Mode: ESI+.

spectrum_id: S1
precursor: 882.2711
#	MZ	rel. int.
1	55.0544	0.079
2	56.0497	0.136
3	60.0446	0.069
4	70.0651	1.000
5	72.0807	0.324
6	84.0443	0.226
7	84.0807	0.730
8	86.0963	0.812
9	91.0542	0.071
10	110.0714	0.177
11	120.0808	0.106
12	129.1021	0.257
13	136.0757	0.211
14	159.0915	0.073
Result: Low-mass fragments fit 159.0915 C10H11N2+, 136.0757 C8H10NO+, 129.1021 C6H13N2O+, 120.0808 C8H10N+, 110.0714 C5H8N3+, 91.0542 C7H7+, 86.0963 C5H12N+, 84.0807 C5H10N+, 84.0443 C4H6NO+, 72.0807 C4H10N+, 70.0651 C4H8N+, 60.0446 C2H6NO+, 56.0497 C3H6N+, 55.0544 C4H7+. Eluted at 5.5 min.

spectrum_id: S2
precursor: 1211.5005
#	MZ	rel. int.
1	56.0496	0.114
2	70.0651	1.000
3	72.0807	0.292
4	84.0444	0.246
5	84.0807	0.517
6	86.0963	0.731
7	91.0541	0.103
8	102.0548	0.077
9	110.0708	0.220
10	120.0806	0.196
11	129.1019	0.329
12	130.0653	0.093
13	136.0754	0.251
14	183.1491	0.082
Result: Low-mass fragments fit 136.0754 C8H10NO+, 130.0653 C9H8N+, 129.1019 C6H13N2O+, 120.0806 C8H10N+, 110.0708 C5H8N3+, 102.0548 C4H8NO2+, 91.0541 C7H7+, 86.0963 C5H12N+, 84.0807 C5H10N+, 84.0444 C4H6NO+, 72.0807 C4H10N+, 70.0651 C4H8N+, 56.0496 C3H6N+. Eluted at 5.5 min.

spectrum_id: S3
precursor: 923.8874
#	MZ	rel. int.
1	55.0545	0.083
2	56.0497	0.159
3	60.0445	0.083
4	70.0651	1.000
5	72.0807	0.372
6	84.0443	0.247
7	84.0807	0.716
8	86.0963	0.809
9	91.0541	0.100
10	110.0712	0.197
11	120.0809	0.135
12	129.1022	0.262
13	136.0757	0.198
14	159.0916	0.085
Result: Low-mass fragments fit 159.0916 C10H11N2+, 136.0757 C8H10NO+, 129.1022 C6H13N2O+, 120.0809 C8H10N+, 110.0712 C5H8N3+, 91.0541 C7H7+, 86.0963 C5H12N+, 84.0807 C5H10N+, 84.0443 C4H6NO+, 72.0807 C4H10N+, 70.0651 C4H8N+, 60.0445 C2H6NO+, 56.0497 C3H6N+, 55.0545 C4H7+. Eluted at 5.5 min.

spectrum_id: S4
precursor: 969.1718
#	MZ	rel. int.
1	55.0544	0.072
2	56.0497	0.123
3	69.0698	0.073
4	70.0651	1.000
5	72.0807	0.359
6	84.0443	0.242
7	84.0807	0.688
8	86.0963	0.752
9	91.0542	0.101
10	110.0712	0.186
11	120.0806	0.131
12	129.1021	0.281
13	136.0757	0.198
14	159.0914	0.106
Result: Low-mass fragments fit 159.0914 C10H11N2+, 136.0757 C8H10NO+, 129.1021 C6H13N2O+, 120.0806 C8H10N+, 110.0712 C5H8N3+, 91.0542 C7H7+, 86.0963 C5H12N+, 84.0807 C5H10N+, 84.0443 C4H6NO+, 72.0807 C4H10N+, 70.0651 C4H8N+, 69.0698 C5H9+, 56.0497 C3H6N+, 55.0544 C4H7+. Eluted at 5.5 min.

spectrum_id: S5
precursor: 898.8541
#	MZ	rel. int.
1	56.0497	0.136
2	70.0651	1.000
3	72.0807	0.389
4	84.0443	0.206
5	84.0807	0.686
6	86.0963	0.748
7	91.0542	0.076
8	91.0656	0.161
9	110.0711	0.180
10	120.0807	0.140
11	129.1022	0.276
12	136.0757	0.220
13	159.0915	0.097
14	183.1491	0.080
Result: Low-mass fragments fit 159.0915 C10H11N2+, 136.0757 C8H10NO+, 129.1022 C6H13N2O+, 120.0807 C8H10N+, 110.0711 C5H8N3+, 91.0542 C7H7+, 86.0963 C5H12N+, 84.0807 C5H10N+, 84.0443 C4H6NO+, 72.0807 C4H10N+, 70.0651 C4H8N+, 56.0497 C3H6N+. Eluted at 5.5 min.

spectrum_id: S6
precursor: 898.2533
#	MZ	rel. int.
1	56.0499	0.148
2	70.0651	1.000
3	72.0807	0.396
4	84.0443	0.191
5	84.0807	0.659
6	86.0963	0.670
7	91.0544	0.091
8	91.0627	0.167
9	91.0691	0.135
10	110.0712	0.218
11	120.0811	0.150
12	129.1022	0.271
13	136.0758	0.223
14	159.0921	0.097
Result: Low-mass fragments fit 136.0758 C8H10NO+, 129.1022 C6H13N2O+, 120.0811 C8H10N+, 110.0712 C5H8N3+, 91.0544 C7H7+, 86.0963 C5H12N+, 84.0807 C5H10N+, 84.0443 C4H6NO+, 72.0807 C4H10N+, 70.0651 C4H8N+, 56.0499 C3H6N+. Eluted at 5.5 min.

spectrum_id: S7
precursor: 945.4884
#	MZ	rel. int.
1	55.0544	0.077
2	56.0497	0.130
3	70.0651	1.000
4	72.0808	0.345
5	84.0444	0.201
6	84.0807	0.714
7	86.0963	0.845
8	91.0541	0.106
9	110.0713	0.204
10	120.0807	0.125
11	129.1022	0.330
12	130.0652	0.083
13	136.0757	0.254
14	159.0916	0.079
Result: Low-mass fragments fit 159.0916 C10H11N2+, 136.0757 C8H10NO+, 130.0652 C9H8N+, 129.1022 C6H13N2O+, 120.0807 C8H10N+, 110.0713 C5H8N3+, 91.0541 C7H7+, 86.0963 C5H12N+, 84.0807 C5H10N+, 84.0444 C4H6NO+, 72.0808 C4H10N+, 70.0651 C4H8N+, 56.0497 C3H6N+, 55.0544 C4H7+. Eluted at 5.5 min.

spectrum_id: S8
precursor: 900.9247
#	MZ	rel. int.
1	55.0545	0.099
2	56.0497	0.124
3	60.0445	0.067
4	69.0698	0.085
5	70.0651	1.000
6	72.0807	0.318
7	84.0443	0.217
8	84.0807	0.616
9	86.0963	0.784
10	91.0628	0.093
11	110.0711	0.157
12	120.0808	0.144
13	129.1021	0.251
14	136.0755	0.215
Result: Low-mass fragments fit 136.0755 C8H10NO+, 129.1021 C6H13N2O+, 120.0808 C8H10N+, 110.0711 C5H8N3+, 86.0963 C5H12N+, 84.0807 C5H10N+, 84.0443 C4H6NO+, 72.0807 C4H10N+, 70.0651 C4H8N+, 69.0698 C5H9+, 60.0445 C2H6NO+, 56.0497 C3H6N+, 55.0545 C4H7+. Eluted at 5.5 min.

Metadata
Source: Mus musculus
MS platform: Q Exactive
Sample: genotype: wild type; extract: 70% methanol; material: kidney
Project: BAAT knockout mouse metabolome
